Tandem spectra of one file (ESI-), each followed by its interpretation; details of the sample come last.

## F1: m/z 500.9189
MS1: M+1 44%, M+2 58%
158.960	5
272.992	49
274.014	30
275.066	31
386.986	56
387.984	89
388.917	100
Likely inorganic or metal-containing ion. This scan alone may not settle the call. Elutes at 563 s. CE 35.

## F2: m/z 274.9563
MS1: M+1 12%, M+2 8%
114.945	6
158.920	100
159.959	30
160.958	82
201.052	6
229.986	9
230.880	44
Likely inorganic or metal-containing ion. Elutes at 565 s. CE 35.

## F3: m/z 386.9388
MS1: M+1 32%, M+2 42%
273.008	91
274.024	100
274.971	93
Likely inorganic or metal-containing ion. This scan alone may not settle the call. Elutes at 566 s. CE 35.

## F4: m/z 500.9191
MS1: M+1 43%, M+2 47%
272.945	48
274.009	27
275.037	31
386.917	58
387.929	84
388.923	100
Likely inorganic or metal-containing ion. Elutes at 566 s. CE 35.

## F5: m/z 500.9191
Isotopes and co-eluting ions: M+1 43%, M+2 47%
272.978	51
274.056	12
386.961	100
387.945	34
Likely inorganic or metal-containing ion. Elutes at 566 s. CE 35.

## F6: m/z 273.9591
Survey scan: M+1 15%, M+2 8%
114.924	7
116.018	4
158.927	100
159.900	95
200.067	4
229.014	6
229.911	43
Likely inorganic or metal-containing ion. Elutes at 567 s. CE 35.

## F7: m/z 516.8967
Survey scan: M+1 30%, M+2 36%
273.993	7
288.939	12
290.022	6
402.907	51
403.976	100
Likely inorganic or metal-containing ion. Elutes at 568 s. CE 35.

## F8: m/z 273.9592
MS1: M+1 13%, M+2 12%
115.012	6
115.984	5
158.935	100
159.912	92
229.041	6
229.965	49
Likely inorganic or metal-containing ion. This scan alone may not settle the call. Elutes at 569 s. CE 35.

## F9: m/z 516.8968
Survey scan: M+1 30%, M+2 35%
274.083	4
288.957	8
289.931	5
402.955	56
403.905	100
Likely inorganic or metal-containing ion. Elutes at 569 s. CE 35.

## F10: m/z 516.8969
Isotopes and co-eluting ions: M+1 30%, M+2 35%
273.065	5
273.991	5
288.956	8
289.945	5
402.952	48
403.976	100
Likely inorganic or metal-containing ion. Elutes at 571 s. CE 35.

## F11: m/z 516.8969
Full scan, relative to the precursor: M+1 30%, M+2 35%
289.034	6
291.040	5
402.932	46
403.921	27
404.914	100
Likely inorganic or metal-containing ion. Elutes at 572 s. CE 35.

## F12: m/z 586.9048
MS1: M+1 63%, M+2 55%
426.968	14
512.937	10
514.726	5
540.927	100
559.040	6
Likely inorganic or metal-containing ion. Elutes at 573 s. CE 35.

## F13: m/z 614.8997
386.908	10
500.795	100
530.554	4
Likely inorganic or metal-containing ion. The spectrum may be mixed. Elutes at 579 s. CE 35.

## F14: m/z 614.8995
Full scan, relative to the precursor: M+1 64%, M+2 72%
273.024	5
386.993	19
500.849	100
Likely inorganic or metal-containing ion. Elutes at 580 s. CE 35.

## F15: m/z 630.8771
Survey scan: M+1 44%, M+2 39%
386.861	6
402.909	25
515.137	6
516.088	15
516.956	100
Likely inorganic or metal-containing ion. This scan alone may not settle the call. Elutes at 581 s. CE 35.

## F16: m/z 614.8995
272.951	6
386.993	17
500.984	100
Likely inorganic or metal-containing ion. The spectrum may be mixed. Elutes at 583 s. CE 35.

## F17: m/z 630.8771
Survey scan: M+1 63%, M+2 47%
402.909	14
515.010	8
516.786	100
Likely inorganic or metal-containing ion. Elutes at 583 s. CE 35.

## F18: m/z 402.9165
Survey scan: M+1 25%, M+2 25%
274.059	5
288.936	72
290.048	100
Likely inorganic or metal-containing ion. This scan alone may not settle the call. Elutes at 584 s. CE 35.

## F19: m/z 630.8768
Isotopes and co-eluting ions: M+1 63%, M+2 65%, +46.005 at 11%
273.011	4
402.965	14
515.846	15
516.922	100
Likely inorganic or metal-containing ion. Elutes at 585 s. CE 35.

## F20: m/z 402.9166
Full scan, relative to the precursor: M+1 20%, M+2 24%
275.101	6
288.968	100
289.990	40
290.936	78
Likely inorganic or metal-containing ion. Elutes at 586 s. CE 35.

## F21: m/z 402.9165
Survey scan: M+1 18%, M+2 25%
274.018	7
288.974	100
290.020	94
Likely inorganic or metal-containing ion. This scan alone may not settle the call. Elutes at 587 s. CE 35.

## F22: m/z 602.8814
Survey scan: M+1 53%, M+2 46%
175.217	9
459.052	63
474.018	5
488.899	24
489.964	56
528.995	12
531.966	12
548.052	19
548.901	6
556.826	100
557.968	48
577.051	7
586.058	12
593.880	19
Likely inorganic or metal-containing ion. Elutes at 587 s. CE 35.

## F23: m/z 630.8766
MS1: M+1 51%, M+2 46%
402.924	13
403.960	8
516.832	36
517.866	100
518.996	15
Likely inorganic or metal-containing ion. Elutes at 588 s. CE 35.

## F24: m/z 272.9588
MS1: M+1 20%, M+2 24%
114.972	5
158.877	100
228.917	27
Likely inorganic or metal-containing ion. Elutes at 589 s. CE 35.

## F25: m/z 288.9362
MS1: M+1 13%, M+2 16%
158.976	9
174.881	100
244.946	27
Likely inorganic or metal-containing ion. Elutes at 589 s. CE 35.

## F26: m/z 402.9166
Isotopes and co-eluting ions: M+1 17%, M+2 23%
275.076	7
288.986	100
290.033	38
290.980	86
Likely inorganic or metal-containing ion. Elutes at 589 s. CE 35.

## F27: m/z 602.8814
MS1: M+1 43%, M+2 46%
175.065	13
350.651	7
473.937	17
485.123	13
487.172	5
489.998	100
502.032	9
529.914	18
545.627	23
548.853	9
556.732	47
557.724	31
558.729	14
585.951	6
Likely inorganic or metal-containing ion. Elutes at 590 s. CE 35.

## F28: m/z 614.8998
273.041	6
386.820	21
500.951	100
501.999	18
Likely inorganic or metal-containing ion. The spectrum may be mixed. Elutes at 590 s. CE 35.

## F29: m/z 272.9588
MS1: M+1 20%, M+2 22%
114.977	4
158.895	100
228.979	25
Likely inorganic or metal-containing ion. This scan alone may not settle the call. Elutes at 591 s. CE 35.

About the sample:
Listed for the study as a whole: Petroselinum crispum, blank sample
Acquired on: LTQ-FT (Thermo Fisher Scientific)
Run details: treatment: cultivation shelf grown, 15N labeled; cultivar: Paramount; tissue: shoot
Dataset: LC-MS analysis of parsley
